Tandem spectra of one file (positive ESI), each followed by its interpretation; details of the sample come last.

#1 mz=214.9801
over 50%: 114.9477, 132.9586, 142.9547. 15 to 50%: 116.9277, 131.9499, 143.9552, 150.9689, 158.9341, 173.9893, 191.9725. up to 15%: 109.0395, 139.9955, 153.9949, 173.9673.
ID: Reads as inorganic or metal-containing ion. It comes off at 0.1 min.

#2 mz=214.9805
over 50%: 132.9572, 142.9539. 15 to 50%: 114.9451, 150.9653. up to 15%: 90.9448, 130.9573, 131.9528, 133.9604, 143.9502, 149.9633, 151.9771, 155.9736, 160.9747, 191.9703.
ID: Reads as inorganic or metal-containing ion. It comes off at 0.1 min.

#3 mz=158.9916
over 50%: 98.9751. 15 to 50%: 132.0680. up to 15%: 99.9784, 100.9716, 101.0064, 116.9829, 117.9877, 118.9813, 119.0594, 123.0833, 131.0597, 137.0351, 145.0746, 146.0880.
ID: Reads as inorganic or metal-containing ion. This scan alone may not settle the call. It comes off at 0.2 min.

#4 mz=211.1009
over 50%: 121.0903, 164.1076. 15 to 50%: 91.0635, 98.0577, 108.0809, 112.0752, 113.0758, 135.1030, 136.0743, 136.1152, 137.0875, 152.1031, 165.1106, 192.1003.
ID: Not annotated. It comes off at 0.4 min.

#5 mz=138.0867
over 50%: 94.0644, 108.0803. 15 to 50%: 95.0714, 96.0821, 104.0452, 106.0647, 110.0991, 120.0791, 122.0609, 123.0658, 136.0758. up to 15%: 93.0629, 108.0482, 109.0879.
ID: No annotation. It comes off at 0.6 min.

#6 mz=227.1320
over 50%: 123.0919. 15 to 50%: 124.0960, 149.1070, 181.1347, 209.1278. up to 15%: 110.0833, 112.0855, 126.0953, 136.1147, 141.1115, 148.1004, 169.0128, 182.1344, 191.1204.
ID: No annotation. It comes off at 0.6 min.

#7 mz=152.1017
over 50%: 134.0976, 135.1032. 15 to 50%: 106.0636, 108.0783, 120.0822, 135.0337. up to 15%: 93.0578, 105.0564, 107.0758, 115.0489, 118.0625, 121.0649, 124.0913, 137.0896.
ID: Not annotated. It comes off at 0.6 min.

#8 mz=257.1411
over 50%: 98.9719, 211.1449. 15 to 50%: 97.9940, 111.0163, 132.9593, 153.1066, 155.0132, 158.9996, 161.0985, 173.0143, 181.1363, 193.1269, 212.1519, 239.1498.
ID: Neutral losses: CH2O2 + H2O to 193.1269. It comes off at 0.6 min.

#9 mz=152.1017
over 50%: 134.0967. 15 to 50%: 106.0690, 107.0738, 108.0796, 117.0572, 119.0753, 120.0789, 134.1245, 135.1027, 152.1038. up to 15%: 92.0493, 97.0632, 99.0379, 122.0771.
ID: No confident match or formula. It comes off at 0.6 min.

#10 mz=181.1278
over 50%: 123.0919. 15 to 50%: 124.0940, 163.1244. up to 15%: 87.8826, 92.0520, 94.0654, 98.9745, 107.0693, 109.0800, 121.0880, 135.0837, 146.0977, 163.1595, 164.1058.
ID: Low-mass fragments fit 107.0693 C4H11O3+. It comes off at 0.6 min.

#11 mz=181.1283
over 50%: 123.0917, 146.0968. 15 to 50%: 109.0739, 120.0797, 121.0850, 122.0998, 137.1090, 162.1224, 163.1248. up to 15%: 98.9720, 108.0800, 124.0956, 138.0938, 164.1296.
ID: Low-mass fragments fit 121.0850 C5H13O3+. It comes off at 0.7 min.

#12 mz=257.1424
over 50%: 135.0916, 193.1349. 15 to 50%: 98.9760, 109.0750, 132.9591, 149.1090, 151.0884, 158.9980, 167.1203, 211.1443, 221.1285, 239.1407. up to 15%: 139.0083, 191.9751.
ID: No confident match or formula. It comes off at 0.7 min.

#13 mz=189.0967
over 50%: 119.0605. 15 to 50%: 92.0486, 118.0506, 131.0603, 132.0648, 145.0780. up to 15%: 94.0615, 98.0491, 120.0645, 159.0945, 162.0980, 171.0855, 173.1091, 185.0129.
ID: Neutral losses: H2O to 171.0855. Low-mass fragments fit 132.0648 C5H10NO3+. It comes off at 1.1 min.

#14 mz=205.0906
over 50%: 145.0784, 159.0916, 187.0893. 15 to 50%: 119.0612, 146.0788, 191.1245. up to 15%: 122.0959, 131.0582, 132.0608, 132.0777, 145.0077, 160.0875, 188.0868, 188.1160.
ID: Not annotated. It comes off at 1.1 min.

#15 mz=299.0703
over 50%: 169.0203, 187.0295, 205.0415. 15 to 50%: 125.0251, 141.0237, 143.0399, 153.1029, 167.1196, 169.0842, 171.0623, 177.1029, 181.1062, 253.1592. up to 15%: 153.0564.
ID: No annotation. It comes off at 1.2 min.

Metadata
MS platform: impact
Preparation in this study: Sea surface water extracted on C18 or carbon solid phase; aerosol collected as sea spray; injections of 5-20 uL; reversed-phase LC on Bruker maXis Impact QTOF.
This injection: extract: aerosol headspace collection; method: injection 10 uL; material: sea spray aerosol
Dataset: CAICE CARB C18 Aerosol Headspace Samples Maxis Impact LCMS Runs
